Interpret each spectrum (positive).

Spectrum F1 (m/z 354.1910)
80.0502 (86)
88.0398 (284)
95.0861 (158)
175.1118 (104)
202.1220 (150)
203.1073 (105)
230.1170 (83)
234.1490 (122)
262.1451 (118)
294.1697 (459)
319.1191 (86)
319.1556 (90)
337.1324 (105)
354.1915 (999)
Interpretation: C18H28NO6+; most likely C18H27NO6 as [M+H]+. No structure assigned. Class: Carboxylic acids and derivatives. Confidence 0.80. Elutes at 4.4 min.
Assigned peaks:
  80.0502 C5H6N+
  88.0398 C3H6NO2+
  95.0861 C7H11+
  175.1118 C12H15O+ (loss of C6H13NO5)
  203.1073 C13H15O2+ (loss of C5H13NO4)
  234.1490 C14H20NO2+ (loss of C4H8O4)
  262.1451 C15H20NO3+ (loss of C3H8O3)
  294.1697 C16H24NO4+ (loss of C2H4O2)
  319.1556 C18H23O5+ (loss of H2O + NH3)
  354.1915 precursor
Ranked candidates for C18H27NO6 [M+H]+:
  COC(=O)CC1C(C(C)=CC=CC(C)C(=O)OC)CNC1C(=O)OC (in silico) (0.20)
  other (0.80)

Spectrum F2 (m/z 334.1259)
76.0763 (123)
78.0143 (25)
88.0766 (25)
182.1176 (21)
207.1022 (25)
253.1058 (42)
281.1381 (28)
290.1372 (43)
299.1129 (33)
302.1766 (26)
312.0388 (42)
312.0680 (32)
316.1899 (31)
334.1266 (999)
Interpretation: C15H21NNaO6+; most likely C15H21NO6 as [M+Na]+. No structure assigned. Confidence 0.76. Elutes at 4.6 min.
Assigned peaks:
  76.0763 C3H10NO+
  88.0766 C4H10NO+
  182.1176 C10H16NO2+ (loss of C5H5NaO4)
  207.1022 C12H15O3+ (loss of C3H6NNaO3)
  253.1058 C11H18NaO5+ (loss of C4H3NO)
  281.1381 C15H21O5+ (loss of NNaO)
  290.1372 C14H21NNaO4+ (loss of CO2)
  334.1266 precursor
Ranked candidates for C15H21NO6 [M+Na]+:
  Domoic acid, CC(=CC=CC(C)C(=O)O)C1CNC(C(=O)O)C1CC(=O)O (0.20)
  other (0.80)

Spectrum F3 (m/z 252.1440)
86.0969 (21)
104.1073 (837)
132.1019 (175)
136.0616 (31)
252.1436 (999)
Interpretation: Small ions: 104.1073 C5H14NO+. Ranked ion formulas (unconfirmed): C10H22NO6+ (70% of fragment height). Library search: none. Elutes at 5.0 min.

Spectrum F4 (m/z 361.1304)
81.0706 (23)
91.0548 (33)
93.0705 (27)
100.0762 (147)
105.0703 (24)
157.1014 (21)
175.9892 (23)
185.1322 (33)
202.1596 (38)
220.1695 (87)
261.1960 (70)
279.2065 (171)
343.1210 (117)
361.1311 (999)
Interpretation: Losses from the precursor: H2O to 343.1210. Small ions: 157.1014 C12H13+, 105.0703 C8H9+, 100.0762 C5H10NO+, 93.0705 C7H9+, 91.0548 C7H7+, 81.0706 C6H9+. No confident formula. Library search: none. Elutes at 5.3 min.

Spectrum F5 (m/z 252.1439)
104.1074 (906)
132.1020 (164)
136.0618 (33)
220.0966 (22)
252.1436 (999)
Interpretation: Small ions: 104.1074 C5H14NO+. Ranked ion formulas (unconfirmed): C10H22NO6+ (66% of fragment height). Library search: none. Elutes at 5.4 min.

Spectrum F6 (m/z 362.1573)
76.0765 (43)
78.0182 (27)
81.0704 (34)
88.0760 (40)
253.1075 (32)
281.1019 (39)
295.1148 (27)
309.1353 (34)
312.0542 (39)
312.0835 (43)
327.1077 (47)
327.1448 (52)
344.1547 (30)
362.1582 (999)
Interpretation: Tentative composition C17H25NNaO6+. Confidence 0.66. Elutes at 5.4 min.
Assigned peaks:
  76.0765 C3H10NO+
  78.0182 CH4NO3+
  81.0704 C6H9+
  88.0760 C4H10NO+
  253.1075 C13H17O5+ (loss of C4H8NNaO)
  309.1353 C16H21O6+ (loss of CH4NNa)
  362.1582 precursor

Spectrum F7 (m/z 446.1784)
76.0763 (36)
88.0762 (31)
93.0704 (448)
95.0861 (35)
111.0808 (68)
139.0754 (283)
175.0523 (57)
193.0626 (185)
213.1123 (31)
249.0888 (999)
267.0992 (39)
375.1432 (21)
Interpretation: Small ions: 111.0808 C7H11O+, 93.0704 C7H9+. Ranked ion formulas (unconfirmed): C21H29NNaO8+ (95% of fragment height). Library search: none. Elutes at 5.5 min.

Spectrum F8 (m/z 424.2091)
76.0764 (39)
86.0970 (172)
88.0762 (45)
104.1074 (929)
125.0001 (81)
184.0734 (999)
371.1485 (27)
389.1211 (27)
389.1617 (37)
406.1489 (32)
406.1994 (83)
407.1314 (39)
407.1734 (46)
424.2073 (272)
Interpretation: C18H35NO8P+; most likely C18H34NO8P as [M+H]+. No structure assigned. Confidence 0.90. Elutes at 5.5 min.
Assigned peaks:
  86.0970 C5H12N+
  88.0762 C4H10NO+
  104.1074 C5H14NO+
  125.0001 C2H6O4P+
  184.0734 C5H15NO4P+
  406.1994 C18H33NO7P+ (loss of H2O)
  424.2073 precursor

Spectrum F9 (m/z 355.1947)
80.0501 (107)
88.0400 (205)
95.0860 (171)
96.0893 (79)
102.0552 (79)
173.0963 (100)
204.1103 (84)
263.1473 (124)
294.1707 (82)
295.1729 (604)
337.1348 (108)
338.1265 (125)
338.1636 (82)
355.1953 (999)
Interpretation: Tentative composition C18H28NO6+. The selected precursor is its M+1 isotope peak. Elutes at 5.5 min.

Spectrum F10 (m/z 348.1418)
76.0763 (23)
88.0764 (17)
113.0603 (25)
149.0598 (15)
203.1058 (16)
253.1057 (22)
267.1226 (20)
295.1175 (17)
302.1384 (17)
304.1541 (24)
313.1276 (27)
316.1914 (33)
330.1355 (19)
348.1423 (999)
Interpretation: C16H23NNaO6+; most likely C16H23NO6 as [M+Na]+. No structure assigned. Class: Carboxylic acids and derivatives. This ion alone may not settle the call. Confidence 0.90. Elutes at 5.6 min.
Assigned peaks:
  76.0763 C3H10NO+
  88.0764 C4H10NO+
  113.0603 C6H9O2+
  149.0598 C9H9O2+ (loss of C7H14NNaO4)
  203.1058 C11H16NaO2+ (loss of C5H7NO4)
  253.1057 C11H18NaO5+ (loss of C5H5NO)
  302.1384 C15H21NNaO4+ (loss of CH2O2)
  304.1541 C15H23NNaO4+ (loss of CO2)
  348.1423 precursor

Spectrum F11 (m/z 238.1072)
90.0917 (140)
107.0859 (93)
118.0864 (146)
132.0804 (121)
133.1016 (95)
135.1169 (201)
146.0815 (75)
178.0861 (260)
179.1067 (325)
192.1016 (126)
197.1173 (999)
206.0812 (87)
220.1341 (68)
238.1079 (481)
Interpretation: Tentative composition C12H16NO4+. Confidence 0.81. Elutes at 5.8 min.
Assigned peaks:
  90.0917 C4H12NO+ (loss of C8H4O3)
  107.0859 C8H11+ (loss of C4H5NO4)
  118.0864 C5H12NO2+ (loss of C7H4O2)
  132.0804 C9H10N+ (loss of C3H6O4)
  133.1016 C10H13+ (loss of C2H3NO4)
  135.1169 C10H15+ (loss of C2HNO4)
  146.0815 C6H12NO3+ (loss of C6H4O)
  178.0861 C10H12NO2+ (loss of C2H4O2)
  179.1067 C11H15O2+ (loss of CHNO2)
  206.0812 C11H12NO3+ (loss of CH4O)
  238.1079 precursor

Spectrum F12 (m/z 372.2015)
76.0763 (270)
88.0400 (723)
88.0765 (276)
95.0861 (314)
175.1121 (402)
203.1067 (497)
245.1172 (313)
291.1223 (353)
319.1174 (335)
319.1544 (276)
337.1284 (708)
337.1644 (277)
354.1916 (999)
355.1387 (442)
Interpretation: C18H30NO7+; most likely C18H29NO7 as [M+H]+. No structure assigned. Confidence 0.84. Elutes at 5.8 min.
Assigned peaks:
  76.0763 C3H10NO+
  88.0400 C3H6NO2+
  88.0765 C4H10NO+
  95.0861 C7H11+
  175.1121 C12H15O+ (loss of C6H15NO6)
  203.1067 C13H15O2+ (loss of C5H15NO5)
  245.1172 C15H17O3+ (loss of C3H13NO4)
  319.1544 C18H23O5+ (loss of 2 H2O + NH3)
  337.1644 C18H25O6+ (loss of H2O + NH3)
  354.1916 C18H28NO6+ (loss of H2O)

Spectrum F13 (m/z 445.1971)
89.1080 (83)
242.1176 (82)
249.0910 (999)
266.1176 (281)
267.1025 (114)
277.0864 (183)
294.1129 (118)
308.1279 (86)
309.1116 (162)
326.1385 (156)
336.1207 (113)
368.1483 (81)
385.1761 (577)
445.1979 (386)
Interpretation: Losses from the precursor: C2H4O2 to 385.1761. Small ions: 89.1080 C4H13N2+. No confident formula. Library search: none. Elutes at 5.9 min.

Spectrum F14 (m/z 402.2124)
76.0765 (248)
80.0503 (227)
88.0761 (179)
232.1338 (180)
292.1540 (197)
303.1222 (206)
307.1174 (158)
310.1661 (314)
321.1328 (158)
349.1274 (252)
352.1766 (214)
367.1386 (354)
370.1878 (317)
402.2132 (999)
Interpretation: Losses from the precursor: CH4O to 370.1878. Small ions: 88.0761 C4H10NO+, 80.0503 C5H6N+, 76.0765 C3H10NO+. No confident formula. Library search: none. Elutes at 6.0 min.

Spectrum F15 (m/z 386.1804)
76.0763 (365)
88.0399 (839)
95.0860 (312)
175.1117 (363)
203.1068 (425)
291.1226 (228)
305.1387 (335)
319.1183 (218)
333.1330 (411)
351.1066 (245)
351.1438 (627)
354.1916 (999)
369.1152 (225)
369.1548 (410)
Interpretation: The ion is C18H28NO8+. Confidence 0.99. Elutes at 6.1 min.
Assigned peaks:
  95.0860 C7H11+
  175.1117 C12H15O+
  203.1068 C13H15O2+ (loss of C5H13NO6)
  291.1226 C16H19O5+ (loss of C2H9NO3)
  305.1387 C17H21O5+ (loss of CH7NO3)
  319.1183 C17H19O6+ (loss of CH9NO2)
  333.1330 C18H21O6+ (loss of 2 H2O + NH3)
  351.1438 C18H23O7+ (loss of H2O + NH3)
  369.1548 C18H25O8+ (loss of NH3)

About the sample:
Source given for the study: environmental samples
Mass spectrometer: Q Exactive
Preparation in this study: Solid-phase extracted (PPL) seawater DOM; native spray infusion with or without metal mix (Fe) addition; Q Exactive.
Sample: treatment: no metal added; material: surface seawater DOM (PPL extract); setting: California Current Ecosystem surface seawater; method: native electrospray, Q Exactive
Project: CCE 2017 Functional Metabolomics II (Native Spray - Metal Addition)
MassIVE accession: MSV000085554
